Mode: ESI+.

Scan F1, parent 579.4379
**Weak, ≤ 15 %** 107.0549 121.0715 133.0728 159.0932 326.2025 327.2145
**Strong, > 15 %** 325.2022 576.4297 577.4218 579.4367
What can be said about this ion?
Formula: undetermined. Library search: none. Retention 9.7 min.

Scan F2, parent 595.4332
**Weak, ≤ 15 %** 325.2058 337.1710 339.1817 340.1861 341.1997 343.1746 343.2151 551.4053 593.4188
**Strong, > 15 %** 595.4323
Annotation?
Formula: undetermined. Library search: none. Retention 9.8 min.

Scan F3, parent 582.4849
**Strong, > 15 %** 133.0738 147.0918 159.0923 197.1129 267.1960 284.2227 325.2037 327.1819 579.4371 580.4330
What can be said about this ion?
Formula: undetermined. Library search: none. Retention 9.8 min.

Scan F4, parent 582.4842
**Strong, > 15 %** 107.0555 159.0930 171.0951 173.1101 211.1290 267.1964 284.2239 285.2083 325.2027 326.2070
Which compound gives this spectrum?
Formula: undetermined. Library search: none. Retention 9.9 min.

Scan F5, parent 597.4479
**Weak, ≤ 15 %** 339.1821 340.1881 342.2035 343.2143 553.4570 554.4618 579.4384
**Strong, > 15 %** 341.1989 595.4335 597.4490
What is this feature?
Losses from the precursor: CO2 to 553.4570. Ranked ion formulas (unconfirmed): C33H61N2O7+ 0.73. Top candidate: [M+H]+ of C33H60N2O7. Under C33H61N2O7+: fragment formulas: 579.4384 C33H59N2O6+, 553.4570 C32H61N2O5+. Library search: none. Retention 10.0 min.

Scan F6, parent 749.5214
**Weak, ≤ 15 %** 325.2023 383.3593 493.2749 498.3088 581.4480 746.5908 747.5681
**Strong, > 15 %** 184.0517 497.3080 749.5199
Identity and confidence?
Formula: undetermined. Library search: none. Retention 10.0 min.

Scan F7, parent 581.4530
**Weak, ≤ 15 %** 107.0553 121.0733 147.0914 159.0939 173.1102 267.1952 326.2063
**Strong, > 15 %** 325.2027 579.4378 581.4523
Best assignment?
Formula: undetermined. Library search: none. Retention 10.0 min.

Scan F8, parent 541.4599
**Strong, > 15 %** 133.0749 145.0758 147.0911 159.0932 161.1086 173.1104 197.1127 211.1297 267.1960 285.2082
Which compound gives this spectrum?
Formula: undetermined. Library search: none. Retention 10.1 min.

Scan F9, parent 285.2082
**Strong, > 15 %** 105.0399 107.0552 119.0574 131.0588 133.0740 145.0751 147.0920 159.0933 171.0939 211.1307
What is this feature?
Formula: undetermined. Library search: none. Retention 10.1 min.

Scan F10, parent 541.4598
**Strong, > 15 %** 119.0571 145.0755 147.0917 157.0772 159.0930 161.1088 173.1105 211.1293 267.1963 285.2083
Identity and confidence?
Formula: undetermined. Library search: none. Retention 10.1 min.

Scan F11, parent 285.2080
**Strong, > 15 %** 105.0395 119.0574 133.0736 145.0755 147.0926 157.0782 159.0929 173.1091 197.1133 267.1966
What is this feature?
Losses from the precursor: H2O to 267.1966. Formula: undetermined. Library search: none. Retention 10.1 min.

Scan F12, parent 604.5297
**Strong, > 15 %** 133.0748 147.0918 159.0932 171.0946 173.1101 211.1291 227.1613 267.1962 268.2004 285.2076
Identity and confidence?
Formula: undetermined. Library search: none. Retention 10.1 min.

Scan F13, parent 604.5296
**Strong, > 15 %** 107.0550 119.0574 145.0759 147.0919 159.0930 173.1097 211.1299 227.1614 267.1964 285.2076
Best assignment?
Formula: undetermined. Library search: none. Retention 10.1 min.

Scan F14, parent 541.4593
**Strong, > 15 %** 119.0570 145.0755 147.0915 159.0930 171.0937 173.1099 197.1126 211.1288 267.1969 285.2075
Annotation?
Formula: undetermined. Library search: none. Retention 10.1 min.

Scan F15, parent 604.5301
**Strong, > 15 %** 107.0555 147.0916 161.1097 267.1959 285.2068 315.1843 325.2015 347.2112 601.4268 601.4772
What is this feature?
Formula: undetermined. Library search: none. Retention 10.1 min.

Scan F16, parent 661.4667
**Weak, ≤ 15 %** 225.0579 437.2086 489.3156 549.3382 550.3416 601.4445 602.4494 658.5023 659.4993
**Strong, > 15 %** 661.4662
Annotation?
Best ion formula, uncertain: C37H66NaO8+. Retention 10.2 min.

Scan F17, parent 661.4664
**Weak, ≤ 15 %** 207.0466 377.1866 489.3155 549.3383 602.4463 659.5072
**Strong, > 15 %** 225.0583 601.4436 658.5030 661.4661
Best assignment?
Best ion formula, uncertain: C37H66NaO8+. Retention 10.2 min.

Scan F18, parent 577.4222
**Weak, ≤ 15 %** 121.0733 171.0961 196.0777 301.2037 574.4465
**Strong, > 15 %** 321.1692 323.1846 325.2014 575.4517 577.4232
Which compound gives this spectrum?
Ranked ion formulas (unconfirmed): C33H57N2O6+ 0.17. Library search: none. Retention 10.3 min.

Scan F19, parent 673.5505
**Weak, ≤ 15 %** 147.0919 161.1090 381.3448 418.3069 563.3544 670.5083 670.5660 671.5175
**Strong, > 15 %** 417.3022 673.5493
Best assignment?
Formula: undetermined. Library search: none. Retention 10.4 min.

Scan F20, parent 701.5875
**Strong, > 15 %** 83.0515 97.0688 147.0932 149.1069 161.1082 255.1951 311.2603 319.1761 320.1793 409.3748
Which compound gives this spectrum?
By mass alone: 149.1069 C9H13N2+. Formula: undetermined. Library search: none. Retention 10.7 min.

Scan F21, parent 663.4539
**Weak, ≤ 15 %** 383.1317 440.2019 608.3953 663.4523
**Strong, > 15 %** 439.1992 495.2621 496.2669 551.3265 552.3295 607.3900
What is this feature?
Best ion formula, uncertain: C42H64O4P+. The call may need more than this one scan. Retention 11.0 min.

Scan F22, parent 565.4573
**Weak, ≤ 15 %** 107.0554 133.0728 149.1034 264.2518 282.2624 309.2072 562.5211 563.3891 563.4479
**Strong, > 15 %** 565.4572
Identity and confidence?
Formula: undetermined. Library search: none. Retention 11.2 min.

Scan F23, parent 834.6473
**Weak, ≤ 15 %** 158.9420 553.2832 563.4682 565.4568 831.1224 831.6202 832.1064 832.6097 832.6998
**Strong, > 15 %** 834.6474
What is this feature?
Best ion formula, uncertain: C47H89NNaO9+. Another ion of the same compound would help confirm this. Retention 11.2 min.

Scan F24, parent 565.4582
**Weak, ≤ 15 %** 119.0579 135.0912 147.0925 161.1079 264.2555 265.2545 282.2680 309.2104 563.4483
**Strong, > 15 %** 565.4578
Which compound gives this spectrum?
By mass alone: 135.0912 C8H11N2+. Formula: undetermined. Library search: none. Retention 11.3 min.

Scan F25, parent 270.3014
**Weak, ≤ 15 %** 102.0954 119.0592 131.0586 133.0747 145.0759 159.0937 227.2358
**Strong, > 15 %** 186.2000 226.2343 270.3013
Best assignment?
Formula: undetermined. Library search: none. Retention 11.3 min.

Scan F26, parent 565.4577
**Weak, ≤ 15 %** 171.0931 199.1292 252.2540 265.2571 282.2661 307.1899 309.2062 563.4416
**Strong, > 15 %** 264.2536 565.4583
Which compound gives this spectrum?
Formula: undetermined. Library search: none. Retention 11.3 min.

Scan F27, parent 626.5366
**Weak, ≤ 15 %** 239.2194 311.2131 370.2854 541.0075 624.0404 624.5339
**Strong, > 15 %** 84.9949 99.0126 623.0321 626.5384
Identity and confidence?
Formula: undetermined. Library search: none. Retention 11.8 min.

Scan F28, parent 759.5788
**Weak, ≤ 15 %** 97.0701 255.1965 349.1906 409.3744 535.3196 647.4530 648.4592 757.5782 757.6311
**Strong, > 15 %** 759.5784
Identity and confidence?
Formula: undetermined. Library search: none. Retention 12.0 min.

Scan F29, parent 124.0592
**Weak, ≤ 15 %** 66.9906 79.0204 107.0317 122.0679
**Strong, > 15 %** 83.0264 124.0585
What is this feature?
Best ion formula, uncertain: C2H7N5Na+. The call may need more than this one scan. Retention 12.2 min.

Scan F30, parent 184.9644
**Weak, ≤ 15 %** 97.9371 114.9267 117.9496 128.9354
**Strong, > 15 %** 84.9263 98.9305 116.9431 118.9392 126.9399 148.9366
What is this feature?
Likely inorganic or metal-containing ion. Retention 12.3 min.

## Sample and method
Organism or sample type: Lobophytum sp.
Acquired on: maXis
Study design: Extracts of soft corals of the genus Lobophytum collected at Sabang Island were profiled by LC-MS/MS for diterpenes (cembranoids) and analysed by molecular networking.
Material: soft coral extract
Project: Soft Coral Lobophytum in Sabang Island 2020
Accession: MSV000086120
